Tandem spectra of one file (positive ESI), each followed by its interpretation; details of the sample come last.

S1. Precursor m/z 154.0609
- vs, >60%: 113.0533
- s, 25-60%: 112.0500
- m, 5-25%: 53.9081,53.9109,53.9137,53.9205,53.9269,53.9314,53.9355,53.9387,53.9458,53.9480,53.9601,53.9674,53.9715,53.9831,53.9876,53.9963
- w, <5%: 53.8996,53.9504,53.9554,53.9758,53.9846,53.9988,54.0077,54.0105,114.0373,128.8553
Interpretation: C6H8N3O2+; most likely C6H7N3O2 as [M+H]+. No structure assigned. Much of the strong signal is not assigned to this ion. Retention 126 s.

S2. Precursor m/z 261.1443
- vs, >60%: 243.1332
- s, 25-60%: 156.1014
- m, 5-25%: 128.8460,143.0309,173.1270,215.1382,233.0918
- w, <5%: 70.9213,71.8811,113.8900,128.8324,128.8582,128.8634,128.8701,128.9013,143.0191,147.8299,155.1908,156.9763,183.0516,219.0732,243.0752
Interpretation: C11H21N2O5+; most likely C11H20N2O5 as [M+H]+. No structure assigned. A better scan would help confirm this. Retention 134 s.
Assigned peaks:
  156.1014 C8H14NO2+
  215.1382 C10H19N2O3+
  243.1332 C11H19N2O4+

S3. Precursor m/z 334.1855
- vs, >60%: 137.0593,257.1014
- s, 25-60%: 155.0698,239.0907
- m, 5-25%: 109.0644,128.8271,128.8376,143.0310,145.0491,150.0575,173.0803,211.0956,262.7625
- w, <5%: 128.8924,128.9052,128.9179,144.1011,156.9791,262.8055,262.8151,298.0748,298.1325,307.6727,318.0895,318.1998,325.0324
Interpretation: Ion formula probably C15H28NO7+. Retention 153 s.
Assigned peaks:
  109.0644 C7H9O+
  137.0593 C8H9O2+
  144.1011 C7H14NO2+
  145.0491 C6H9O4+
  155.0698 C8H11O3+
  173.0803 C8H13O4+
  239.0907 C12H15O5+
  257.1014 C12H17O6+

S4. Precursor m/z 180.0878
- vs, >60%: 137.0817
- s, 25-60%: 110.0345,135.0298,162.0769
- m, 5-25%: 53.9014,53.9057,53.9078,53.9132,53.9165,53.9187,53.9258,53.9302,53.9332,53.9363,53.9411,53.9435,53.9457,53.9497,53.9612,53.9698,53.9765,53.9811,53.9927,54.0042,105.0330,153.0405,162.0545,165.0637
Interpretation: C7H10N5O+; most likely C7H9N5O as [M+H]+. No structure assigned. A better scan would help confirm this. Retention 163 s.
Assigned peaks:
  110.0345 C4H4N3O+
  135.0298 C5H3N4O+
  137.0817 C6H9N4+
  162.0769 C7H8N5+
  165.0637 C6H7N5O+•
Ranked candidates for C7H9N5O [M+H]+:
  15% CN(C)c1nc2nc[nH]c2c(=O)[nH]1
  85% something else

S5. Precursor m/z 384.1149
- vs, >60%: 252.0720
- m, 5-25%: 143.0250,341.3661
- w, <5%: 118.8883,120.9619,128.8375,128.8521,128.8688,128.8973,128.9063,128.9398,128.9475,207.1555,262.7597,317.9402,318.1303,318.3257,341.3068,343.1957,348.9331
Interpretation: Likely S-N6-succinyladenosine, O=C(O)CC(Nc1ncnc2c1ncn2C1OC(CO)C(O)C1O)C(=O)O (C14H17N5O8, [M+H]+). Retention 181 s.
Assigned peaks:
  252.0720 C9H10N5O4+
Ranked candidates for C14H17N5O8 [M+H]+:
  83% S-N6-succinyladenosine, O=C(O)CC(Nc1ncnc2c1ncn2C1OC(CO)C(O)C1O)C(=O)O
  17% something else

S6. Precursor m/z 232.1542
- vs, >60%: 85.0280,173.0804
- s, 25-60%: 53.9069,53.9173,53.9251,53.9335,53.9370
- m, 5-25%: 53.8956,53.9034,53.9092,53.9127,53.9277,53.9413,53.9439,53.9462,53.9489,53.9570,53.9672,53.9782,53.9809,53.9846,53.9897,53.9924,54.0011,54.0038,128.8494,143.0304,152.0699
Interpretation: Composition C11H22NO4+; not identified further. Much of the strong signal is not assigned to this ion. Retention 184 s.

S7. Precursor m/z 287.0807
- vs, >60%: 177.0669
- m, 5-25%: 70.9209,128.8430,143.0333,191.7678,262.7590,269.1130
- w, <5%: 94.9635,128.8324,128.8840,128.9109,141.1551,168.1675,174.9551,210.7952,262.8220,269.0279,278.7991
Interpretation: Ion formula probably C9H21O6P2+. A better scan would help confirm this. Retention 192 s.
Assigned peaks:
  177.0669 C7H14O3P+
Ranked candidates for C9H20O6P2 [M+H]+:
  24% CCC1(COP(C)(=O)OC)COP(C)(=O)OC1
  76% something else

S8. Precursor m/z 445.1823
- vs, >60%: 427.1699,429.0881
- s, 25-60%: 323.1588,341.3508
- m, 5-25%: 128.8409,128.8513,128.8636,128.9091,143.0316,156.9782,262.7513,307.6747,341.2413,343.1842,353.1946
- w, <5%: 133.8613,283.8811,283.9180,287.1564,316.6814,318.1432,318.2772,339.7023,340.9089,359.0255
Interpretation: Ion formula probably C22H30NaO8+. Retention 201 s.

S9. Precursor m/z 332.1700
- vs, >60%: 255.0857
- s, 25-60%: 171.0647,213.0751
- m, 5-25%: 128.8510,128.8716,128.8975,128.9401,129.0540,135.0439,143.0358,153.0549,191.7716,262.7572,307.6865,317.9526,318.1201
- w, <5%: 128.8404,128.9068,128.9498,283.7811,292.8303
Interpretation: Ion formula probably C15H26NO7+. Retention 205 s.
Assigned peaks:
  129.0540 C6H9O3+
  135.0439 C8H7O2+
  153.0549 C8H9O3+
  171.0647 C8H11O4+
  213.0751 C10H13O5+
  255.0857 C12H15O6+

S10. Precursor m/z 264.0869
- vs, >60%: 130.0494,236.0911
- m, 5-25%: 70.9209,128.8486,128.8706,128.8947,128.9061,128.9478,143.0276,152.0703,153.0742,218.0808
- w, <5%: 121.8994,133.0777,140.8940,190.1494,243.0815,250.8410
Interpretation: Neutral losses: CO to 236.0911, CH2O2 to 218.0808. Formula candidates: C13H14NO5+ (score 0.89, explains 42%). If right, neutral C13H13NO5, [M+H]+. Assuming C13H14NO5+: peaks explained: 236.0911 C12H14NO4+, 218.0808 C12H12NO3+, 152.0703 C8H10NO2+, 130.0494 C5H8NO3+. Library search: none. Retention 213 s.

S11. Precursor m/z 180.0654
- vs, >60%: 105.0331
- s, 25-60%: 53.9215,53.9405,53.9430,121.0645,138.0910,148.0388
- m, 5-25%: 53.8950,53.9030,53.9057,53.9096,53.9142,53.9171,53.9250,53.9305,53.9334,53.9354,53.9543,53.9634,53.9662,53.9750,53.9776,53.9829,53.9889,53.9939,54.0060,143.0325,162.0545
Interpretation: C9H10NO3+; most likely C9H9NO3 as [M+H]+. No structure assigned. Much of the strong signal is not assigned to this ion. Retention 214 s.

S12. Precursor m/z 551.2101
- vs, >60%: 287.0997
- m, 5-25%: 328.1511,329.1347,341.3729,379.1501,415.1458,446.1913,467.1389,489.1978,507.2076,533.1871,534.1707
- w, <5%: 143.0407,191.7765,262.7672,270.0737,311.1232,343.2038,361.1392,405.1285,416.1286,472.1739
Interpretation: Likely Phenylacetylglutamine, NC(=O)CCC(NC(=O)Cc1ccccc1)C(=O)O (C13H16N2O4, [2M+Na]+). This ion alone may not settle the call. Retention 291 s.
Assigned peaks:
  287.0997 C13H16N2NaO4+
  311.1232 C14H19N2O6+
  328.1511 C17H23NNaO4+
  415.1458 C19H24N2NaO7+

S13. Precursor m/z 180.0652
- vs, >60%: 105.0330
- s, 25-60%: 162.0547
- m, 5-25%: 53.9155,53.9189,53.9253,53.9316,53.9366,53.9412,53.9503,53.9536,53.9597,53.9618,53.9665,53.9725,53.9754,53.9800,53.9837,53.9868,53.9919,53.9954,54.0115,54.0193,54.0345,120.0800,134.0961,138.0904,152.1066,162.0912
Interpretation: Tentatively Hippuric acid, O=C(O)CNC(=O)c1ccccc1 (C9H9NO3, [M+H]+). Retention 368 s.
Assigned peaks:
  54.0345 C3H4N+
  105.0330 C7H5O+
  162.0547 C9H8NO2+
Ranked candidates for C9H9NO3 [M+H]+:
  56% Hippuric acid, O=C(O)CNC(=O)c1ccccc1
  44% something else

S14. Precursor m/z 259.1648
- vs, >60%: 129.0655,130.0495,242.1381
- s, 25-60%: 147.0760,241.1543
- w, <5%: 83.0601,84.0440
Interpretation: Likely Gln-C7:0, CCCCCCC(=O)NC(CCC(N)=O)C(=O)O or a close isomer (C12H22N2O4, [M+H]+). Likely class: Carboxylic acids and derivatives. Retention 370 s.
Assigned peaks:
  129.0655 C5H9N2O2+
  130.0495 C5H8NO3+
  147.0760 C5H11N2O3+
  241.1543 C12H21N2O3+
  242.1381 C12H20NO4+
Ranked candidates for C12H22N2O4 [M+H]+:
  50% Gln-C7:0, CCCCCCC(=O)NC(CCC(N)=O)C(=O)O
  50% something else

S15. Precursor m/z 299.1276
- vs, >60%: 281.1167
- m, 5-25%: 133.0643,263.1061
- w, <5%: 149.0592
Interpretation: Tentatively Enterolactone, O=C1OCC(Cc2cccc(O)c2)C1Cc1cccc(O)c1 (C18H18O4, [M+H]+). Retention 411 s.
Assigned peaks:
  133.0643 C9H9O+
  149.0592 C9H9O2+
  263.1061 C18H15O2+
  281.1167 C18H17O3+
Ranked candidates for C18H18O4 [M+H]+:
  60% Enterolactone, O=C1OCC(Cc2cccc(O)c2)C1Cc1cccc(O)c1
  4% 2-[4-(2-carboxyphenyl)butyl]benzoic acid, O=C(O)c1ccccc1CCCCc1ccccc1C(=O)O
  36% something else

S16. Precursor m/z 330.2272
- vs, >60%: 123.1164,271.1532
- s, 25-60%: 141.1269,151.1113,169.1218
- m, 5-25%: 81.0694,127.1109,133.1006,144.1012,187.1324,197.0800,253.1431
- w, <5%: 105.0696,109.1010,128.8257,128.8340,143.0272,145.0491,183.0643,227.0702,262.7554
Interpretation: C17H32NO5+; most likely C17H31NO5 as [M+H]+. No structure assigned. Retention 428 s.
Assigned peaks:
  81.0694 C6H9+
  109.1010 C8H13+
  123.1164 C9H15+
  127.1109 C8H15O+
  133.1006 C10H13+
  141.1269 C9H17O+
  144.1012 C7H14NO2+
  151.1113 C10H15O+
  169.1218 C10H17O2+
  187.1324 C10H19O3+
  253.1431 C14H21O4+
  271.1532 C14H23O5+

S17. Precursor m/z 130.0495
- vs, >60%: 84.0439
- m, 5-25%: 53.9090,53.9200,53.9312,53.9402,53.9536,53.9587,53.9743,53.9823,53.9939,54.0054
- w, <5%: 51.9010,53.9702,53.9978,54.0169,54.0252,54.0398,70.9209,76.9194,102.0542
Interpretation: C5H8NO3+; most likely C5H7NO3 as [M+H]+. No structure assigned. Retention 444 s.
Assigned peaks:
  84.0439 C4H6NO+
Ranked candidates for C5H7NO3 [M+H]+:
  13% Pyroglutamic acid, O=C1CCC(C(=O)O)N1
  11% 4-hydroxy-2,3-dihydro-1H-pyrrole-2-carboxylic acid, O=C(O)C1CC(O)=CN1
  10% 3,4-dihydro-2H-1,4-oxazine-3-carboxylic acid, O=C(O)C1COC=CN1
  66% something else

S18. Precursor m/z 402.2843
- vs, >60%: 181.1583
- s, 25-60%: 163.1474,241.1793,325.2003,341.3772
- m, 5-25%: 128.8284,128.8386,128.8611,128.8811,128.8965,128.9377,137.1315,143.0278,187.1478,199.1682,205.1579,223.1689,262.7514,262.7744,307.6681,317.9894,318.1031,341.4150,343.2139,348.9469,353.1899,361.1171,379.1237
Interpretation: Ion formula probably C21H40NO6+. Retention 479 s.
Assigned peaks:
  137.1315 C10H17+
  163.1474 C12H19+
  181.1583 C12H21O+
  187.1478 C14H19+
  199.1682 C12H23O2+
  205.1579 C14H21O+
  223.1689 C14H23O2+
  241.1793 C14H25O3+
  325.2003 C18H29O5+

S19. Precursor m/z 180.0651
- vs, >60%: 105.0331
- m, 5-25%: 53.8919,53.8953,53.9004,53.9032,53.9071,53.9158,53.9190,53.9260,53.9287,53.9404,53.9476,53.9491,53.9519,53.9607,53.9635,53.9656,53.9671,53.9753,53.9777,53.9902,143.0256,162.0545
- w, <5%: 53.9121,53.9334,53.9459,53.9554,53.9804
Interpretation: Tentatively Hippuric acid, O=C(O)CNC(=O)c1ccccc1 or a related isomer (C9H9NO3, [M+H]+). Likely class: Benzene and substituted derivatives. Retention 526 s.
Assigned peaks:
  105.0331 C7H5O+
  162.0545 C9H8NO2+
Ranked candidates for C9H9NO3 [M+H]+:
  30% Hippuric acid, O=C(O)CNC(=O)c1ccccc1
  70% something else

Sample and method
Sample origin: Homo sapiens
Mass spectrometer: LTQ Orbitrap
This injection: material: urine; treatment: blueberry (Vaccinium corymbosum) supplement; method: positive ionization, DDA, LTQ Orbitrap; time: 0 min
Dataset: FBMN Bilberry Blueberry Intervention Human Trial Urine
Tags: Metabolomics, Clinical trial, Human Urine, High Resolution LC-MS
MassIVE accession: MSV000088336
